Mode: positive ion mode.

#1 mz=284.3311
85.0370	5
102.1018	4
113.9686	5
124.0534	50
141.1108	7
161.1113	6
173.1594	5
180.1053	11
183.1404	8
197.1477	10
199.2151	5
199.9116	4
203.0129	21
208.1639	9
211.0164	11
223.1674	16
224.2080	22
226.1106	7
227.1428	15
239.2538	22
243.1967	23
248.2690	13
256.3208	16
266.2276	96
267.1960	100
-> Ion formula probably C19H42N+. RT 42.9 min.

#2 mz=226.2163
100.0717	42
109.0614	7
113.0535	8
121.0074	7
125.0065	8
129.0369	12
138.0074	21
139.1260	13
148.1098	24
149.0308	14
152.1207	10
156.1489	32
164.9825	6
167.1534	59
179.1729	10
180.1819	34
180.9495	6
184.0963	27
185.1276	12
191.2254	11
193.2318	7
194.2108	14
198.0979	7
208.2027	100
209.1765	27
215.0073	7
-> Ion formula probably C14H28NO+. Some main peaks are unassigned, so the spectrum may be mixed. RT 43.0 min.

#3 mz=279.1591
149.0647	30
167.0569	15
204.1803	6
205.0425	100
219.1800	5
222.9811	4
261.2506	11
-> Composition C16H23O4+; not identified further. A better scan would help confirm this. Some main peaks are unassigned, so the spectrum may be mixed. RT 43.0 min.

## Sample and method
Organism or sample type: Homo sapiens
Mass spectrometer: LTQ Orbitrap Velos
Material: primary lung fibroblasts
Treatment: mock infection (no virus)
Method: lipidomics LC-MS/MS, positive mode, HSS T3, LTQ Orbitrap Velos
Time: 12 h
Dataset: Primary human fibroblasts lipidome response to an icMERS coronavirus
